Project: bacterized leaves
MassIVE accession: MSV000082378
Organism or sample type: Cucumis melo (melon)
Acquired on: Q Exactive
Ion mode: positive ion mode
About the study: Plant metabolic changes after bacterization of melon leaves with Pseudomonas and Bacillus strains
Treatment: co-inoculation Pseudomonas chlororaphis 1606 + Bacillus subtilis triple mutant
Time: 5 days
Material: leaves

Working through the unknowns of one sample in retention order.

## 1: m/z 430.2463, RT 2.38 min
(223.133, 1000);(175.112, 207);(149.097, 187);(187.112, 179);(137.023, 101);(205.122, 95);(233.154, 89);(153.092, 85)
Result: By mass alone: 153.092 C9H13O2+, 149.097 C10H13O+. No formula scored well. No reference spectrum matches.

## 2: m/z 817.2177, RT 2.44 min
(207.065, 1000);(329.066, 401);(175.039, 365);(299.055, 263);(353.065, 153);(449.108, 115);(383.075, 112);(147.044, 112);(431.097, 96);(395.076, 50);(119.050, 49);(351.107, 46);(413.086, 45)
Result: Tentatively 7-O-(6-sinapoylglucosyl)isoorientin, COc1cc(C=CC(=O)OCC2OC(Oc3cc4oc(-c5ccc(O)c(O)c5)cc(=O)c4c(O)c3C3OC(CO)C(O)C(O)C3O)C(O)C(O)C2O)cc(OC)c1O or a related isomer (C38H40O20, [M+H]+). Likely class: Flavonoids. (p = 0.53).
Assigned peaks: 449.108 C21H21O11+; 431.097 C21H19O10+; 413.086 C21H17O9+; 395.076 C21H15O8+; 383.075 C20H15O8+; 353.065 C19H13O7+; 351.107 C17H19O8+; 329.066 C17H13O7+; 299.055 C16H11O6+; 207.065 C11H11O4+; 175.039 C10H7O3+; 147.044 C9H7O2+; 119.050 C8H7O+
Possible structures for C38H40O20 [M+H]+ (probability): 7-O-(6-sinapoylglucosyl)isoorientin, COc1cc(C=CC(=O)OCC2OC(Oc3cc4oc(-c5ccc(O)c(O)c5)cc(=O)c4c(O)c3C3OC(CO)C(O)C(O)C3O)C(O)C(O)C2O)cc(OC)c1O, p=0.27; something else, p=0.73

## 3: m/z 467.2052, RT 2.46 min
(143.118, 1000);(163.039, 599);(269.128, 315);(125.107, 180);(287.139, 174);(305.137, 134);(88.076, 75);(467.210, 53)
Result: By mass alone: 143.118 C7H15N2O+, 125.107 C7H13N2+, 88.076 C4H10NO+. No formula scored well. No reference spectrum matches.
